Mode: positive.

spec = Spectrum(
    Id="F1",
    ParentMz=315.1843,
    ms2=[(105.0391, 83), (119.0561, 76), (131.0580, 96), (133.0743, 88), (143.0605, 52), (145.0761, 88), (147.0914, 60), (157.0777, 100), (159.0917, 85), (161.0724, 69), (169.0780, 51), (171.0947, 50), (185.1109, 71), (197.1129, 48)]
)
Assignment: By mass alone: 159.0917 C10H11N2+, 145.0761 C9H9N2+, 143.0605 C9H7N2+. Possible markers: 159.0917 (tryptophan immonium). Retention time: 3.8 min.

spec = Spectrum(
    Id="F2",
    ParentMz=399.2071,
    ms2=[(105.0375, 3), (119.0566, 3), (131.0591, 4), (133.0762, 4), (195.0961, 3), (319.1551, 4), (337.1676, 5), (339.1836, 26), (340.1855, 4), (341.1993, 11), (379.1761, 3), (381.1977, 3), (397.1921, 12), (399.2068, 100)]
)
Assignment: By mass alone: 133.0762 C8H9N2+. Retention time: 3.8 min.

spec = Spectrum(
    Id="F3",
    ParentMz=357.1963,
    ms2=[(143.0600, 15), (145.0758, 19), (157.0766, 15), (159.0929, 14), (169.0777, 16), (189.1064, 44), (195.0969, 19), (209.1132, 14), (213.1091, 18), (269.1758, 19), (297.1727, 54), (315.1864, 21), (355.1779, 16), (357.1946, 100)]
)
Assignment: By mass alone: 157.0766 C10H9N2+, 145.0758 C9H9N2+, 143.0600 C9H7N2+. Retention time: 3.6 min.

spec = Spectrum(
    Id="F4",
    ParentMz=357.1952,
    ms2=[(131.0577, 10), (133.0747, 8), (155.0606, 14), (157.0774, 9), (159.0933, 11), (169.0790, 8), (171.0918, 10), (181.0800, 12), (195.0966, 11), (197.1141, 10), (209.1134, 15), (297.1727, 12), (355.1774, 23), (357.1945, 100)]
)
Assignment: Losses from the precursor: C2H4O2 to 297.1727. By mass alone: 171.0918 C11H11N2+, 155.0606 C10H7N2+. Retention time: 3.7 min.

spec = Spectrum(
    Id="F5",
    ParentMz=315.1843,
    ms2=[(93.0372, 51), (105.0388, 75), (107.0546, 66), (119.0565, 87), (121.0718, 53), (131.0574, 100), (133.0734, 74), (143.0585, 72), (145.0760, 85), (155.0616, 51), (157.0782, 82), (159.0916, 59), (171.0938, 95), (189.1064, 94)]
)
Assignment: By mass alone: 159.0916 C10H11N2+, 145.0760 C9H9N2+. Possible markers: 159.0916 (tryptophan immonium). Retention time: 3.6 min.

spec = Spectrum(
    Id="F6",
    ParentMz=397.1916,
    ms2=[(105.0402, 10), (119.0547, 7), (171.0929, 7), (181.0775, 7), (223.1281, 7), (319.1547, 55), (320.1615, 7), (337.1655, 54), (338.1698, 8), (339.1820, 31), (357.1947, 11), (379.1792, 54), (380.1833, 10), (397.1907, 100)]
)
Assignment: Losses from the precursor: H2O to 379.1792. Retention time: 3.7 min.

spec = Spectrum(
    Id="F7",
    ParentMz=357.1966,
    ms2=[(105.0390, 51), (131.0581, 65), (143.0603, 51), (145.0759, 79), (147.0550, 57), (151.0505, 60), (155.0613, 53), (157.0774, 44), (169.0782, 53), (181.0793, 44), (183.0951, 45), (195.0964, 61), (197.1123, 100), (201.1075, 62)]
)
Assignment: By mass alone: 145.0759 C9H9N2+, 143.0603 C9H7N2+. Retention time: 3.8 min.

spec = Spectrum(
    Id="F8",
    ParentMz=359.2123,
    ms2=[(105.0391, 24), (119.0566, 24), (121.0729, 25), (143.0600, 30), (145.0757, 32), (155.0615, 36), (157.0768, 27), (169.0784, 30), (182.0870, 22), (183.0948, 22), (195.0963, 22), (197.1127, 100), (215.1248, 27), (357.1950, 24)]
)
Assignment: By mass alone: 145.0757 C9H9N2+, 143.0600 C9H7N2+. Retention time: 3.9 min.

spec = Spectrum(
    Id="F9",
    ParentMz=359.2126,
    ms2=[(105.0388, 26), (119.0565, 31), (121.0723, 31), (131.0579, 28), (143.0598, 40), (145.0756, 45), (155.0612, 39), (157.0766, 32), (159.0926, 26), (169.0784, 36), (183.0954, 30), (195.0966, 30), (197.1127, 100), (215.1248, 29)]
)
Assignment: By mass alone: 157.0766 C10H9N2+, 145.0756 C9H9N2+. Retention time: 3.8 min.

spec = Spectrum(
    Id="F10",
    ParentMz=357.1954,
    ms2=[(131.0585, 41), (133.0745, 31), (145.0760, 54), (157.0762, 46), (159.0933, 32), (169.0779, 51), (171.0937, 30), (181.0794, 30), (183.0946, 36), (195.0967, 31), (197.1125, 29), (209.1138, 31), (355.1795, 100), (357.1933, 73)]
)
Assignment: By mass alone: 157.0762 C10H9N2+, 145.0760 C9H9N2+. Retention time: 3.8 min.

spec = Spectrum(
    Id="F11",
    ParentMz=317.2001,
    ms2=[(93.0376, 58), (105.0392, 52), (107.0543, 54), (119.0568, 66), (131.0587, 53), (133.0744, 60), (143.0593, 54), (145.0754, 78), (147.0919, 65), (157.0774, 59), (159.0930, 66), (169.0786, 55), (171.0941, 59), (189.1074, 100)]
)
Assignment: By mass alone: 145.0754 C9H9N2+. Retention time: 3.6 min.

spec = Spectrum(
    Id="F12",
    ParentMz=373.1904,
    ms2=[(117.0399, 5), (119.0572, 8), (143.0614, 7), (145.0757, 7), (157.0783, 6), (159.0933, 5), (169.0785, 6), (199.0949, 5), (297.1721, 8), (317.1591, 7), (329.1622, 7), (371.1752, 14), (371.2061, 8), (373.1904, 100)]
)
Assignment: By mass alone: 145.0757 C9H9N2+. Retention time: 3.7 min.

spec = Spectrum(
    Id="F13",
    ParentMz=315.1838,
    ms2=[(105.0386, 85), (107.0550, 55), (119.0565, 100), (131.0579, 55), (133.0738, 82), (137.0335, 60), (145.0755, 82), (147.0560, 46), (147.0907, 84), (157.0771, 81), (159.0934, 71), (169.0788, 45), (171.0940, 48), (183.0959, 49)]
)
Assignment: By mass alone: 145.0755 C9H9N2+. Retention time: 3.7 min.

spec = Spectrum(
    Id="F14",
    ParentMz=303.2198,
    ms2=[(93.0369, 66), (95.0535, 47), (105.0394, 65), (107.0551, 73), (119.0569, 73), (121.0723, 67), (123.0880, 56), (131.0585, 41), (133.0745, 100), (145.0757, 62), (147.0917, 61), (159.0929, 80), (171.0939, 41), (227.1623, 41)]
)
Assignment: No annotation. Retention time: 3.8 min.

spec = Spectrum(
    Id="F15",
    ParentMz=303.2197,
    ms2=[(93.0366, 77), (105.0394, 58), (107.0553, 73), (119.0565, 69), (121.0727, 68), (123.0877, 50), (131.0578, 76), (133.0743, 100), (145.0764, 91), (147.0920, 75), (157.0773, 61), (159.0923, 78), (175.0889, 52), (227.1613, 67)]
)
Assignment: By mass alone: 145.0764 C9H9N2+. Retention time: 3.7 min.

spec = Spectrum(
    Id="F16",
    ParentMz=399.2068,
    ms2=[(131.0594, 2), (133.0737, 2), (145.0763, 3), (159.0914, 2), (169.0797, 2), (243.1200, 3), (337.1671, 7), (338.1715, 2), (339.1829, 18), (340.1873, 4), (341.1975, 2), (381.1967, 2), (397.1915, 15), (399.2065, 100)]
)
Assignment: By mass alone: 159.0914 C10H11N2+, 145.0763 C9H9N2+. Retention time: 3.7 min.

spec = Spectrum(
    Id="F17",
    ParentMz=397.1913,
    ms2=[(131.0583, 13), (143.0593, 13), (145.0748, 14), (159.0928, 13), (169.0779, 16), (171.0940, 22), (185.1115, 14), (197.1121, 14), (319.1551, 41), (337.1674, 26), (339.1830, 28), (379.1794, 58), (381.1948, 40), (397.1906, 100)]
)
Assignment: Losses from the precursor: H2O to 379.1794. Retention time: 3.8 min.

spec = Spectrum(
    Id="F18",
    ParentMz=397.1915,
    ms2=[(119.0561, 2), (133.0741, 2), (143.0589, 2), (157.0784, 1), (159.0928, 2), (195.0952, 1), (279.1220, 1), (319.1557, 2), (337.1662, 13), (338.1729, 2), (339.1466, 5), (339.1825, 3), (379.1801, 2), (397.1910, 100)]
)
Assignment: Losses from the precursor: H2O to 379.1801. Retention time: 3.6 min.

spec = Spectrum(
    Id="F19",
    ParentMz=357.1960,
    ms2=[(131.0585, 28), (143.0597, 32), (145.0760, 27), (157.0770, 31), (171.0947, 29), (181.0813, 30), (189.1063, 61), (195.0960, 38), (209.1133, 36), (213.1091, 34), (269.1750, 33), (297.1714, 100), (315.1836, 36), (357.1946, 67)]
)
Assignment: By mass alone: 145.0760 C9H9N2+. Retention time: 3.6 min.

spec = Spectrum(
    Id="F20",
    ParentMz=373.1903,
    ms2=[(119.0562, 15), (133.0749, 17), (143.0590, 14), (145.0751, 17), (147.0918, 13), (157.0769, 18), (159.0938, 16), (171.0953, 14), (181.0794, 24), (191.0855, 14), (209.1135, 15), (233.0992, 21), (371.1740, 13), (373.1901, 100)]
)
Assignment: No confident match or formula. Retention time: 3.7 min.

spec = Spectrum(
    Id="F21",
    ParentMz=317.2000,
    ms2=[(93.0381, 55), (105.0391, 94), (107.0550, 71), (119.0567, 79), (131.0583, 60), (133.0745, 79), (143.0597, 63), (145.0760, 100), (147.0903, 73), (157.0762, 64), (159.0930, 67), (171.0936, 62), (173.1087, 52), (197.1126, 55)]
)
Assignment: By mass alone: 157.0762 C10H9N2+, 145.0760 C9H9N2+. Retention time: 3.7 min.

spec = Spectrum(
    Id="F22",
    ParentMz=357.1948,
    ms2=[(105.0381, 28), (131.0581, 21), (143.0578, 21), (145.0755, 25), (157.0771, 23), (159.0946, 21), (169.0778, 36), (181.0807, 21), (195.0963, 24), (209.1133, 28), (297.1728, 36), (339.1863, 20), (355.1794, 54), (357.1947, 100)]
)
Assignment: Losses from the precursor: C2H4O2 to 297.1728. By mass alone: 145.0755 C9H9N2+. Retention time: 3.6 min.

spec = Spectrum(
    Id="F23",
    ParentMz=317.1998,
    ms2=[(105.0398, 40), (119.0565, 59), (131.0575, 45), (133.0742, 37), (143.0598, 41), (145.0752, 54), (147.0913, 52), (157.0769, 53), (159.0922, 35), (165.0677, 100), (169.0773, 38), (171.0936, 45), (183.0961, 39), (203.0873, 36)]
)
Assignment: By mass alone: 159.0922 C10H11N2+. Possible markers: 159.0922 (tryptophan immonium). Retention time: 3.6 min.

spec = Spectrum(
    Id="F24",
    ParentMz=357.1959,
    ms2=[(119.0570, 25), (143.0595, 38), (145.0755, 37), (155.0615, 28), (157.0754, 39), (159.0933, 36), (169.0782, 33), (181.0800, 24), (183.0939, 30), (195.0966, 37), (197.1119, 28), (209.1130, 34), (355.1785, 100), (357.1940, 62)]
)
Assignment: By mass alone: 145.0755 C9H9N2+. Retention time: 3.7 min.

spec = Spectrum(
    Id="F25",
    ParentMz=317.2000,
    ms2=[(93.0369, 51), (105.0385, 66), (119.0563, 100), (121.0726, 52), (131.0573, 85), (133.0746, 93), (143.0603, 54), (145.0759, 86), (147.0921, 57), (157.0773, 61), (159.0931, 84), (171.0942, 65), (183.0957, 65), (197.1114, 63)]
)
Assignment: By mass alone: 145.0759 C9H9N2+, 143.0603 C9H7N2+. Retention time: 3.7 min.

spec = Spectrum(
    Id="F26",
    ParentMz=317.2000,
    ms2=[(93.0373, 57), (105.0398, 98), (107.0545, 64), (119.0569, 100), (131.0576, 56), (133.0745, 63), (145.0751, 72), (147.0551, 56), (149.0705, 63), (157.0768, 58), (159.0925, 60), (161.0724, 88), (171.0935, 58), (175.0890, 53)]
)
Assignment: Unknown. Retention time: 3.8 min.

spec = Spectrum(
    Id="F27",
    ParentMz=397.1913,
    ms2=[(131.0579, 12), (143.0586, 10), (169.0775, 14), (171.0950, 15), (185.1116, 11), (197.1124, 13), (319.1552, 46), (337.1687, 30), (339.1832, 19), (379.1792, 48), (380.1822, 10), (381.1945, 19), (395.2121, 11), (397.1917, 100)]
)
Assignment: Losses from the precursor: H2O to 379.1792, C2H4O2 to 337.1687. Retention time: 3.8 min.

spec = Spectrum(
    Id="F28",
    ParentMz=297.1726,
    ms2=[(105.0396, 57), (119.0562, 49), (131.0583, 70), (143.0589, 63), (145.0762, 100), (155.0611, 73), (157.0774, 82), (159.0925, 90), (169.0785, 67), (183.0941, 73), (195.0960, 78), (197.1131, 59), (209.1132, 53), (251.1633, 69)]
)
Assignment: By mass alone: 145.0762 C9H9N2+. Retention time: 3.8 min.

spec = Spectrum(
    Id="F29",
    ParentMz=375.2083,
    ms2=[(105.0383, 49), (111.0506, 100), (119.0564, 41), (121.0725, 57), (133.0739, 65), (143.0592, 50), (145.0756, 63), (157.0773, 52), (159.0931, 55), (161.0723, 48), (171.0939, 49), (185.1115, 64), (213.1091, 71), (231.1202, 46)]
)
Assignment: By mass alone: 145.0756 C9H9N2+. Retention time: 3.9 min.

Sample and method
Species: Sarcophyton glaucum
Mass spectrometer: maXis
This injection: setting: Wonder Channel; method: C18 reverse phase, ESI positive, maXis; latitude and longitude as deposited: 7.18 N, 134.36 E; extract: dichloromethane-methanol (1:1); material: soft coral crude extract; strain: S. glaucum clade F
Title: Sarcophyton coral samples from Palau
Keywords: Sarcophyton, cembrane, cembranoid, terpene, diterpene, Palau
